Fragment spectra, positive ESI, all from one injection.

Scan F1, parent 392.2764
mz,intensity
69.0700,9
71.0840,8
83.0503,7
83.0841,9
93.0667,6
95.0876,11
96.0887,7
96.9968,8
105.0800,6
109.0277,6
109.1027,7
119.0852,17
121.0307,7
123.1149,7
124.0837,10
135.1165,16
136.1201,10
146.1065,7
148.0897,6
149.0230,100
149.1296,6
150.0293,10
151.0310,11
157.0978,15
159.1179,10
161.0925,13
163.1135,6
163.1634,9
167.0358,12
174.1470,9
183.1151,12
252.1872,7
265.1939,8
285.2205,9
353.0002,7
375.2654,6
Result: Fragments with one fitting formula: 161.0925 C6H13N2O3+, 157.0978 C7H13N2O2+, 135.1165 C10H15+, 119.0852 C9H11+, 69.0700 C5H9+. No confident formula. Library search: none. tR 1359 s.

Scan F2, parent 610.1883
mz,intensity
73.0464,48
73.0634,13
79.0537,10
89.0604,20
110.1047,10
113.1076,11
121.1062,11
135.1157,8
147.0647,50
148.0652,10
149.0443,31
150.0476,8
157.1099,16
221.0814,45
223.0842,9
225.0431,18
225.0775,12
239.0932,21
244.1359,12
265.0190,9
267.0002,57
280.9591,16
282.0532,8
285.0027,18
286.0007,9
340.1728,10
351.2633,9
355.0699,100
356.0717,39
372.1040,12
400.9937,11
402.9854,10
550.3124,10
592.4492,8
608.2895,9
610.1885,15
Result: Fragments with one fitting formula: 113.1076 C6H13N2+, 89.0604 C4H9O2+, 79.0537 C6H7+. Often a marker: 89.0604 (polyethylene glycol unit); isomers are possible. No confident formula. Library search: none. tR 1561 s.

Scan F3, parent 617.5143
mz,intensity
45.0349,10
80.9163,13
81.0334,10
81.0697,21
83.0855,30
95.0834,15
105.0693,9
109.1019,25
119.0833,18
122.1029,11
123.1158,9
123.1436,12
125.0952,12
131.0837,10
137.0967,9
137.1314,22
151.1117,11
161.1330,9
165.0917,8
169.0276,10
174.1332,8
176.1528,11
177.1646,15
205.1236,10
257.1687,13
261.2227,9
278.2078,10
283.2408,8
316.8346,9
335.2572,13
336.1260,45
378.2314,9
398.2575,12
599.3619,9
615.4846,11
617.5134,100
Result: Fragments with one fitting formula: 165.0917 C10H13O2+, 161.1330 C12H17+, 151.1117 C10H15O+, 137.0967 C9H13O+, 109.1019 C8H13+, 105.0693 C8H9+, 83.0855 C6H11+, 81.0697 C6H9+, 81.0334 C5H5O+. No confident formula. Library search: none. tR 1629 s.

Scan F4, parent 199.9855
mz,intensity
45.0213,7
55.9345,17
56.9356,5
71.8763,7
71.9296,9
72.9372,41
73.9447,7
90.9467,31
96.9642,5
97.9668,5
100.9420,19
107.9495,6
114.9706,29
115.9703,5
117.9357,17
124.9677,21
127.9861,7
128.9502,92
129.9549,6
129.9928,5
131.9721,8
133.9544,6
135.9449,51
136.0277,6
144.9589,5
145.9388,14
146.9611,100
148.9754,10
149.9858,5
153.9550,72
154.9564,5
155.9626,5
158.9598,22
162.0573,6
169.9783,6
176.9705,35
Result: Reads as inorganic or metal-containing ion. tR 1698 s.

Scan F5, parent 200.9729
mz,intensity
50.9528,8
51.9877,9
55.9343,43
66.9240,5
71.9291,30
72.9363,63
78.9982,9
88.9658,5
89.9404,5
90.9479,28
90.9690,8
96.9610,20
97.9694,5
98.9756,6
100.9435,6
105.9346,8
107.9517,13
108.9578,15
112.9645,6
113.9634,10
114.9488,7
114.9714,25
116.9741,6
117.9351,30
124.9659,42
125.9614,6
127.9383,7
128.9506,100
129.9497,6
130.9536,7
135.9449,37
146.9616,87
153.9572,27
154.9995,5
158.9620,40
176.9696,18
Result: Reads as inorganic or metal-containing ion. tR 1701 s.

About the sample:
Organism or sample type: Nepenthes x ventrata
MS platform: Bruker Daltonics maXis series
Extract: polar (methanol buffer)
Treatment: untreated (no prey)
Method: concentrated injection, positive mode
Material: pitcher tissue
Time: 72 h
Dataset: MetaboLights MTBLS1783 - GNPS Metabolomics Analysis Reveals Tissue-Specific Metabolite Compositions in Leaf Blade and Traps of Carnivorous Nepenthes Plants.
Keywords: GNPS Metabolomics MetaboLights
MassIVE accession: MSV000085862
